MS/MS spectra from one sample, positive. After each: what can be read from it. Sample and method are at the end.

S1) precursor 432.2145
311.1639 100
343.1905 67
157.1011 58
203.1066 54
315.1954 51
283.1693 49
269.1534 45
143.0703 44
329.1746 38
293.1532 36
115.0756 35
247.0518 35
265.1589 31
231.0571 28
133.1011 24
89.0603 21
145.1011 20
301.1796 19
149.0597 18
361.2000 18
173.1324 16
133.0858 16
Small ions: 173.1324 C13H17+, 157.1011 C12H13+, 145.1011 C11H13+, 143.0703 C7H11O3+, 115.0756 C6H11O2+, 89.0603 C4H9O2+. Elutes at 527 s.

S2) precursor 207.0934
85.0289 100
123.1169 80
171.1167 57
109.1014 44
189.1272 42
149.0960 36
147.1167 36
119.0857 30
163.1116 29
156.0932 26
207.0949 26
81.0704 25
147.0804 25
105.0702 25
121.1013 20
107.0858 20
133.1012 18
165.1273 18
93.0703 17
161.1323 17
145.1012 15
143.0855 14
Composition C13H16Cl+; not identified further. Another ion of the same compound would help confirm this. Elutes at 497 s.
Peak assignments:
- 81.0704 = C6H9+ loss of C7H7Cl
- 93.0703 = C7H9+ loss of C6H7Cl
- 105.0702 = C8H9+ loss of C5H7Cl
- 107.0858 = C8H11+ loss of C5H5Cl
- 109.1014 = C8H13+ loss of C5H3Cl
- 119.0857 = C9H11+ loss of C4H5Cl
- 123.1169 = C9H15+ loss of C4HCl
- 143.0855 = C11H11+ loss of C2H5Cl
- 145.1012 = C11H13+ loss of C2H3Cl
- 147.1167 = C11H15+ loss of C2HCl
- 171.1167 = C13H15+ loss of HCl
- 207.0949 = C13H16Cl+ (precursor)

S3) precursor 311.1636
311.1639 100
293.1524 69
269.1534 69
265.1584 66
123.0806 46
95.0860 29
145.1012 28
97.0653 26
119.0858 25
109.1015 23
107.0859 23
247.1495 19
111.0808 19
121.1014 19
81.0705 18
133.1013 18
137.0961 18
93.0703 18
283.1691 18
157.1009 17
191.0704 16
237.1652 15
Composition C20H23O3+; not identified further. Elutes at 518 s.
Peak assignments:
- 81.0705 = C6H9+
- 93.0703 = C7H9+
- 95.0860 = C7H11+
- 97.0653 = C6H9O+
- 107.0859 = C8H11+
- 109.1015 = C8H13+
- 111.0808 = C7H11O+
- 119.0858 = C9H11+ loss of C11H12O3
- 137.0961 = C9H13O+ loss of C11H10O2
- 145.1012 = C11H13+ loss of C9H10O3
- 157.1009 = C12H13+ loss of C8H10O3
- 191.0704 = C11H11O3+ loss of C9H12
- 265.1584 = C19H21O+ loss of CH2O2
- 269.1534 = C18H21O2+ loss of C2H2O
- 283.1691 = C19H23O2+ loss of CO
- 311.1639 = C20H23O3+ (precursor)

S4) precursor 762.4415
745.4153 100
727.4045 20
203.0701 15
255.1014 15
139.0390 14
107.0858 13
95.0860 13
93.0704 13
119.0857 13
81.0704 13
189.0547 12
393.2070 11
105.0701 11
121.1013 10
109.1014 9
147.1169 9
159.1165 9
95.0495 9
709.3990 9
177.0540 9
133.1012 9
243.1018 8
Tentative composition C41H64NO12+. Elutes at 535 s.
Peak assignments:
- 81.0704 = C6H9+
- 93.0704 = C7H9+
- 95.0495 = C6H7O+
- 95.0860 = C7H11+
- 105.0701 = C8H9+
- 107.0858 = C8H11+
- 109.1014 = C8H13+
- 119.0857 = C9H11+
- 139.0390 = C7H7O3+
- 147.1169 = C11H15+
- 159.1165 = C12H15+
- 177.0540 = C10H9O3+
- 189.0547 = C11H9O3+
- 203.0701 = C12H11O3+
- 243.1018 = C15H15O3+
- 255.1014 = C16H15O3+
- 393.2070 = C25H29O4+
- 727.4045 = C41H59O11+ loss of H2O + NH3
- 745.4153 = C41H61O12+ loss of NH3

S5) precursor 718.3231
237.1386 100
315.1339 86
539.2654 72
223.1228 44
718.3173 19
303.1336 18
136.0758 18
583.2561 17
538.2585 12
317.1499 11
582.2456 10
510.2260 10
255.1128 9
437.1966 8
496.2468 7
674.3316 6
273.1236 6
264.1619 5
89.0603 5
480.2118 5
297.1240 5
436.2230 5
Small ions: 136.0758 C8H10NO+, 89.0603 C4H9O2+. Elutes at 473 s.

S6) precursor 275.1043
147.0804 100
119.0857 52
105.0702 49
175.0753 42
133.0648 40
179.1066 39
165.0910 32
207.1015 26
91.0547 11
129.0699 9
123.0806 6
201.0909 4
Tentative composition C13H20ClO4+. The call may need more than this one scan. Elutes at 452 s.
Peak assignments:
- 91.0547 = C7H7+ loss of C6H13ClO4
- 105.0702 = C8H9+ loss of C5H11ClO4
- 119.0857 = C9H11+ loss of C4H9ClO4
- 129.0699 = C10H9+ loss of C3H11ClO4
- 133.0648 = C9H9O+ loss of C4H11ClO3
- 147.0804 = C10H11O+ loss of C3H9ClO3
- 165.0910 = C10H13O2+ loss of C3H7ClO2
- 175.0753 = C11H11O2+ loss of C2H9ClO2
- 179.1066 = C11H15O2+ loss of C2H5ClO2
- 207.1015 = C12H15O3+ loss of CH5ClO

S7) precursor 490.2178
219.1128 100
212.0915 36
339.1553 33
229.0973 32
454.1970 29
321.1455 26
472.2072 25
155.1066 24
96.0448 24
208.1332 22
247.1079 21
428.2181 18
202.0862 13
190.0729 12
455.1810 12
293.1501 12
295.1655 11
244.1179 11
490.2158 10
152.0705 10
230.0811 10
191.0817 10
Likely formula C24H31N3O8 ([M+H]+, ion C24H32N3O8+). Elutes at 414 s.
Peak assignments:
- 96.0448 = C5H6NO+
- 152.0705 = C8H10NO2+
- 155.1066 = C9H15O2+
- 191.0817 = C10H11N2O2+
- 202.0862 = C12H12NO2+
- 208.1332 = C12H18NO2+
- 212.0915 = C10H14NO4+
- 219.1128 = C12H15N2O2+
- 229.0973 = C13H13N2O2+
- 230.0811 = C13H12NO3+
- 244.1179 = C11H18NO5+
- 247.1079 = C13H15N2O3+
- 293.1501 = C15H21N2O4+ loss of C9H11NO4
- 295.1655 = C15H23N2O4+ loss of C9H9NO4
- 321.1455 = C16H21N2O5+ loss of C8H11NO3
- 339.1553 = C16H23N2O6+ loss of C8H9NO2
- 428.2181 = C23H30N3O5+ loss of CH2O3
- 454.1970 = C24H28N3O6+ loss of 2 H2O
- 455.1810 = C24H27N2O7+ loss of H2O + NH3
- 472.2072 = C24H30N3O7+ loss of H2O
- 490.2158 = C24H32N3O8+ (precursor)

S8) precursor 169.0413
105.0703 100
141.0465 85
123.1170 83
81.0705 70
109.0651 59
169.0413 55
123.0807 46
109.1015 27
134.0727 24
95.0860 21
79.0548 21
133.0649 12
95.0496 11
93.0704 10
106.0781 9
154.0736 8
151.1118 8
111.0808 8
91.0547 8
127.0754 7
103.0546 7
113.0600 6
Likely formula C9H9ClO ([M+H]+, ion C9H10ClO+). Elutes at 488 s.
Peak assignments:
- 79.0548 = C6H7+ loss of C3H3ClO
- 81.0705 = C6H9+ loss of C3HClO
- 91.0547 = C7H7+ loss of C2H3ClO
- 93.0704 = C7H9+ loss of C2HClO
- 95.0496 = C6H7O+ loss of C3H3Cl
- 103.0546 = C8H7+ loss of CH3ClO
- 105.0703 = C8H9+ loss of CHClO
- 109.0651 = C7H9O+ loss of C2HCl
- 133.0649 = C9H9O+ loss of HCl
- 134.0727 = C9H10O+•
- 141.0465 = C8H10Cl+ loss of CO
- 169.0413 = C9H10ClO+ (precursor)

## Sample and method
Source given for the study: environmental samples
Mass spectrometer: Q Exactive
Extract: PPL solid-phase extraction
Material: seawater dissolved organic matter
Method: positive mode
Project: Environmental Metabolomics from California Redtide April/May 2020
